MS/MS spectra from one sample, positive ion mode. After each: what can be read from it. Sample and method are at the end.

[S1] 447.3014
'187.101': 4
'202.123': 19 C13H16NO+
'203.126': 2
'215.130': 51 C14H17NO+•
'216.134': 9
'230.154': 100 C15H20NO+
'231.157': 16
'431.272': 4
Call: C29H39N2O2+; most likely C29H38N2O2 as [M+H]+. No structure assigned. Eluted at 8.9 min.

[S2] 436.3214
'202.124': 2
'215.129': 3
'216.136': 3
'218.154': 9 C14H20NO+
'219.156': 2
'228.138': 2
'242.154': 3
'243.161': 6
'258.185': 100 C17H24NO+
'259.189': 19
'298.216': 3
'420.290': 3
'436.321': 14 precursor
Call: Ion formula probably C29H42NO2+. Eluted at 9.0 min.

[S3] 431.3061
'133.064': 4 C9H9O+
'161.132': 4
'175.147': 4
'202.121': 5
'214.128': 4
'215.125': 5
'216.139': 9
'218.159': 10
'228.142': 9
'242.155': 7 C16H20NO+
'243.161': 13 C16H21NO+•
'244.164': 3
'258.186': 100 C17H24NO+
'259.192': 3
'417.268': 3
'419.266': 3
'420.291': 10
Call: Ion formula probably C29H39N2O+. Eluted at 9.0 min.

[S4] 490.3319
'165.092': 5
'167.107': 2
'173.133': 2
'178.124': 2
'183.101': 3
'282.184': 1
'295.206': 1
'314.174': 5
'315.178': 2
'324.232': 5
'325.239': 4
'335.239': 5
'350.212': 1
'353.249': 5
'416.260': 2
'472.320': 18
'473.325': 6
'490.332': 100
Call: Precursor loses H2O to 472.320. By mass alone: 173.133 C13H17+, 167.107 C10H15O2+. No confident formula. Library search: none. Eluted at 9.0 min.

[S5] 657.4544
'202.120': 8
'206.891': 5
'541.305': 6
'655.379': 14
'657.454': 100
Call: Ion formula probably C34H66NaO10+. This ion alone may not settle the call. Eluted at 9.0 min.

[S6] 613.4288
'119.086': 6 C9H11+
'133.063': 8 C7H10NaO+
'147.117': 7 C11H15+
'159.122': 6
'191.144': 8
'203.132': 7
'215.143': 7 C15H19O+
'230.150': 6
'613.429': 100 precursor
Call: C32H62NaO9+; most likely C32H62O9 as [M+Na]+. No structure assigned. This ion alone may not settle the call. Eluted at 9.0 min.

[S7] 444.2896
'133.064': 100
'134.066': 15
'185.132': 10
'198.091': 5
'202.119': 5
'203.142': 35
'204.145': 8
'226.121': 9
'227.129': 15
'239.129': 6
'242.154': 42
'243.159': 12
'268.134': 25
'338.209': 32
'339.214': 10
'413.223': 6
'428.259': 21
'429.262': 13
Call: Formula candidates: C22H42N3O4S+ (score 0.12, explains 69%). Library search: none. Eluted at 9.0 min.

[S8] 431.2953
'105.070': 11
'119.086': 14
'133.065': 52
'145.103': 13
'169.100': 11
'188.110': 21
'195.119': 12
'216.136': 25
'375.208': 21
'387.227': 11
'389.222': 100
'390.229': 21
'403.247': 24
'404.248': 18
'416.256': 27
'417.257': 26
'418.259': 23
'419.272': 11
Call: By mass alone: 119.086 C9H11+, 105.070 C8H9+. No confident formula. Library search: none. Eluted at 9.1 min.

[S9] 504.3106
'354.208': 8 C22H28NO3+
'364.191': 4 C23H26NO3+
'446.265': 3
'486.300': 63 C32H40NO3+ (H2O lost)
'487.303': 28
'488.310': 6
'489.298': 5
'504.310': 100 precursor
Call: Ion formula probably C32H42NO4+. Eluted at 9.3 min.
Chance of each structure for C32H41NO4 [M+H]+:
C=CC1(C)C=C(C)C2C3C(Oc4ccc(cc4)CC4(O)CC(C(=O)N4)C(=O)C31)C1C(C)CC(C)CC21C, p=20%
none of these, p=80%

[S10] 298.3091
'84.080': 4
'102.092': 4 C5H12NO+
'116.109': 5
'238.255': 3
'256.264': 49 C16H34NO+ (C3H6 lost)
'257.265': 13
'258.273': 3
'298.312': 100 precursor
Call: C19H40NO+; most likely C19H39NO as [M+H]+. No structure assigned. Likely class: Fatty Acyls. This scan alone may not settle the call. Eluted at 9.3 min.

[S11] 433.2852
'188.106': 37 C12H14NO+
'202.122': 10 C13H16NO+
'203.118': 24 C12H15N2O+
'214.122': 9 C14H16NO+
'216.137': 100
'217.142': 19
'231.149': 53 C14H19N2O+
'333.160': 8 C21H21N2O2+
'349.189': 12
'362.201': 9
'375.207': 66 C24H27N2O2+ (C4H10 lost)
'376.211': 20
'377.223': 40 C24H29N2O2+ (C4H8 lost)
'378.226': 12
'416.259': 21 C28H34NO2+ (NH3 lost)
'417.257': 16
'418.260': 14 C27H34N2O2+•
'433.285': 89 precursor
Call: The ion is C28H37N2O2+. Likely class: Quinolines and derivatives. Eluted at 9.3 min.

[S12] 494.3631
'109.101': 5 C8H13+
'133.101': 7 C10H13+
'138.091': 8 C8H12NO+
'159.119': 5
'175.145': 5
'178.120': 5
'187.148': 12 C14H19+
'201.166': 19
'202.172': 5 C15H22+•
'272.199': 5
'339.272': 5
'357.278': 8 C24H37O2+
'494.365': 100 precursor
Call: The ion is C32H48NO3+. Eluted at 9.5 min.

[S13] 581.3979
'119.086': 25 C9H11+
'133.065': 100 C9H9O+
'133.102': 18 C10H13+
'137.095': 24 C9H13O+
'139.112': 17 C9H15O+
'143.084': 15
'145.100': 21
'147.118': 17
'157.098': 14
'169.101': 18 C13H13+
'171.117': 18 C13H15+
'173.094': 15
'185.135': 14
'191.145': 23
'197.133': 21 C15H17+
'203.143': 70 C14H19O+
'211.149': 15 C16H19+
'215.145': 19
Call: C40H53O3+; most likely C40H52O3 as [M+H]+. No structure assigned. Likely class: Prenol lipids. Eluted at 9.7 min.
Chance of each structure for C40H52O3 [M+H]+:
Phoenicoxanthin, CC(C=CC=C(C)C=CC1=C(C)C(=O)CCC1(C)C)=CC=CC=C(C)C=CC=C(C)C=CC1=C(C)C(=O)C(O)CC1(C)C, p=15%
none of these, p=85%

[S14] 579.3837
'119.085': 22 C9H11+
'133.065': 100 C9H9O+
'133.101': 13 C10H13+
'137.096': 31 C9H13O+
'139.112': 14 C9H15O+
'145.066': 13 C10H9O+
'145.101': 18 C11H13+
'147.079': 20
'147.118': 21 C11H15+
'157.102': 20 C12H13+
'161.132': 13 C12H17+
'171.115': 13
'191.144': 22 C13H19O+
'195.117': 16 C15H15+
'203.143': 71 C14H19O+
'215.143': 16 C15H19O+
'217.160': 13
'561.375': 14 C40H49O2+ (H2O lost)
Call: Tentatively CC(C=CC=C(C)C=CC1=C(C)C(=O)CCC1(C)C)=CC=CC=C(C=O)C=CC=C(C)C=CC1=C(C)C(=O)CCC1(C)C or a related isomer (C40H50O3, [M+H]+). Likely class: Prenol lipids. Eluted at 9.7 min.

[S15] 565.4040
'119.086': 11 C9H11+
'133.065': 100 C9H9O+
'133.101': 6 C10H13+
'134.068': 10
'137.096': 6 C9H13O+
'139.111': 10 C9H15O+
'145.101': 9 C11H13+
'147.117': 8 C11H15+
'157.102': 10 C12H13+
'159.116': 7 C12H15+
'171.116': 7
'173.132': 6 C13H17+
'185.133': 9
'191.143': 8 C13H19O+
'203.143': 67 C14H19O+
'204.147': 10
'209.132': 6 C16H17+
'215.143': 9 C15H19O+
Call: Likely Canthaxanthin (Euglenanone), CC(C=CC=C(C)C=CC1=C(C)C(=O)CCC1(C)C)=CC=CC=C(C)C=CC=C(C)C=CC1=C(C)C(=O)CCC1(C)C (C40H52O2, [M+H]+). Likely class: Prenol lipids. Eluted at 10.2 min.
Chance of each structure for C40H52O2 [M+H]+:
Canthaxanthin (Euglenanone), CC(C=CC=C(C)C=CC1=C(C)C(=O)CCC1(C)C)=CC=CC=C(C)C=CC=C(C)C=CC1=C(C)C(=O)CCC1(C)C, p=73%
CC(C=CC=C(C)C=CC1=CC(=O)C(C)CC1(C)C)=CC=CC=C(C)C=CC=C(C)C=CC1=C(C)C(=O)CCC1(C)C, p=5%
CC(C=CC=C(C)C=CC1=C(C)C(=O)CCC1(C)C)=CC=CC=C(C)C=CC=C(C)C=CC1C=C(C)C(=O)CC1(C)C, p=3%
none of these, p=19%

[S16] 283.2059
'105.070': 34 C8H9+
'107.085': 16 C8H11+
'109.102': 18 C8H13+
'117.068': 14
'119.086': 31 C9H11+
'121.101': 68 C9H13+
'122.073': 27 C8H10O+•
'129.070': 13 C10H9+
'131.084': 24
'133.065': 100 C9H9O+
'133.101': 17 C10H13+
'134.070': 13
'135.116': 20 C10H15+
'137.096': 56 C9H13O+
'143.084': 22
'145.102': 20 C11H13+
'147.116': 14 C11H15+
'157.100': 24 C12H13+
Call: C20H27O+; most likely C20H26O as [M+H]+. No structure assigned. Eluted at 10.2 min.
Chance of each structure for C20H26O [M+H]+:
3,4-didehydroretinal, CC(C=CC=C(C)C=CC1=C(C)C=CCC1(C)C)=CC=O, p=39%
none of these, p=61%

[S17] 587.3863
'211.111': 1
'212.118': 1 C13H17NaO+•
'383.236': 1 C28H31O+
'481.307': 1 C32H42NaO2+
'495.325': 4
'496.326': 2
'558.013': 2
'587.387': 100 precursor
Call: [M+Na]+ of C40H52O2; best candidate, uncertain: Canthaxanthin (Euglenanone), CC(C=CC=C(C)C=CC1=C(C)C(=O)CCC1(C)C)=CC=CC=C(C)C=CC=C(C)C=CC1=C(C)C(=O)CCC1(C)C. Likely class: Prenol lipids. This ion alone may not settle the call. Eluted at 10.2 min.

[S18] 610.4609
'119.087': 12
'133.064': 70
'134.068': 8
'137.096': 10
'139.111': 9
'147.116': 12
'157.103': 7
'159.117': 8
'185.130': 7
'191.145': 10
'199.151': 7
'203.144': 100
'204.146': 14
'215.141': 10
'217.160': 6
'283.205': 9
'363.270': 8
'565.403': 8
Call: By mass alone: 159.117 C12H15+, 137.096 C9H13O+. No confident formula. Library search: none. Eluted at 10.3 min.

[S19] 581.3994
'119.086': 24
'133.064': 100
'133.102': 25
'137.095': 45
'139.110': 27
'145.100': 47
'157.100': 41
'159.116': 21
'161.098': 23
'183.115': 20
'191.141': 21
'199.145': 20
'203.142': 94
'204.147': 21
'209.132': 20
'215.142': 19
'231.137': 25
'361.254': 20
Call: By mass alone: 159.116 C12H15+, 119.086 C9H11+. No confident formula. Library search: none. Eluted at 10.4 min.

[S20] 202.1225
'131.076': 6
'145.090': 20
'146.096': 6 C10H12N+ (C3H4O lost)
'159.065': 4
'173.083': 5
'174.091': 100 C11H12NO+ (C2H4 lost)
'175.092': 7
'186.094': 4
'202.123': 13 precursor
Call: Tentatively 6-ethoxy-2,4-dimethylquinoline, CCOc1ccc2nc(C)cc(C)c2c1 or a related isomer (C13H15NO, [M+H]+). Likely class: Quinolines and derivatives. Eluted at 10.4 min.
Chance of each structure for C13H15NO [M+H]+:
6-ethoxy-2,4-dimethylquinoline, CCOc1ccc2nc(C)cc(C)c2c1, p=39%
none of these, p=61%

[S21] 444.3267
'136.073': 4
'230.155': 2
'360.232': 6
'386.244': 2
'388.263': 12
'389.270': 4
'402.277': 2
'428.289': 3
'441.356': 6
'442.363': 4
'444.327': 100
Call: Ion formula probably C31H42NO+. Eluted at 10.6 min.

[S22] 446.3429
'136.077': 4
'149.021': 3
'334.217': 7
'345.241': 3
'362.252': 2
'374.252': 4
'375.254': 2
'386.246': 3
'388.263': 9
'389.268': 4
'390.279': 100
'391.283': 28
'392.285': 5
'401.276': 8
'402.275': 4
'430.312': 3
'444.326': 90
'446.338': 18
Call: Precursor loses C4H8 to 390.279. Formula candidates: C31H44NO+ (score 0.74, explains 49%). If C31H44NO+: assigned ions: 390.279 C27H36NO+, 388.263 C27H34NO+, 334.217 C23H28NO+. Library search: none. Eluted at 10.7 min.

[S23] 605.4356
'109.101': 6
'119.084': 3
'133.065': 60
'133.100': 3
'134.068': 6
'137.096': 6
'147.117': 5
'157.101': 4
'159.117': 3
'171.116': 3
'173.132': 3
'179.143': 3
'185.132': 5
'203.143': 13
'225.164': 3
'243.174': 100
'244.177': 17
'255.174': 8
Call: By mass alone: 147.117 C11H15+, 137.096 C9H13O+, 109.101 C8H13+. No confident formula. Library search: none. Eluted at 10.7 min.

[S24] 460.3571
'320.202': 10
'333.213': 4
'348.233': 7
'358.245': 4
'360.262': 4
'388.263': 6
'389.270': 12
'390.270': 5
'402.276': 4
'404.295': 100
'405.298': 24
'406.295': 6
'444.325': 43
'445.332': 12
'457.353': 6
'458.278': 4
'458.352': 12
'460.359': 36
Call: Precursor loses C4H8 to 404.295. Formula candidates: C32H46NO+ (score 0.53, explains 45%). If C32H46NO+: fragment formulas: 444.325 C31H42NO+, 404.295 C28H38NO+, 388.263 C27H34NO+, 348.233 C24H30NO+, 320.202 C22H26NO+. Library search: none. Eluted at 10.8 min.

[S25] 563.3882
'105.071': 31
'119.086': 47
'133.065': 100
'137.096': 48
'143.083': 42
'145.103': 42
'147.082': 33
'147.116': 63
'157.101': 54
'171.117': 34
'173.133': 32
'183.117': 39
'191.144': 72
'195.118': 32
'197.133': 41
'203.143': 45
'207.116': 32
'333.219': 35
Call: By mass alone: 173.133 C13H17+, 171.117 C13H15+, 157.101 C12H13+, 119.086 C9H11+. No confident formula. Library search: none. Eluted at 10.9 min.

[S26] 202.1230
'145.089': 17 C10H11N+•
'146.095': 11
'159.069': 9
'160.070': 5
'173.088': 5
'174.092': 100 C11H12NO+ (C2H4 lost)
'175.095': 19
'202.121': 22 precursor
Call: Ion formula probably C13H16NO+. This spectrum alone may not be enough to confirm it. Eluted at 10.9 min.
Chance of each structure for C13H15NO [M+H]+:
6-ethoxy-2,4-dimethylquinoline, CCOc1ccc2nc(C)cc(C)c2c1, p=47%
none of these, p=53%

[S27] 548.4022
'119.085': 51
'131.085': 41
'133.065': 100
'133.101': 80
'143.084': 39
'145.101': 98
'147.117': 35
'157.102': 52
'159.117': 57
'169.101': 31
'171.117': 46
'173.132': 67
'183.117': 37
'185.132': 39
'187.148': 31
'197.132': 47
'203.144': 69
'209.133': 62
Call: By mass alone: 173.132 C13H17+, 171.117 C13H15+, 169.101 C13H13+, 159.117 C12H15+, 157.102 C12H13+, 147.117 C11H15+, 145.101 C11H13+, 133.101 C10H13+, 119.085 C9H11+. No confident formula. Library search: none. Eluted at 11.1 min.

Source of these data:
Source given for the study: food metagenome
Instrument: maXis
Method: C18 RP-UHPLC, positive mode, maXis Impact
Extract: ethanol
Study: GFOP - Food - Plate8 normalLQ
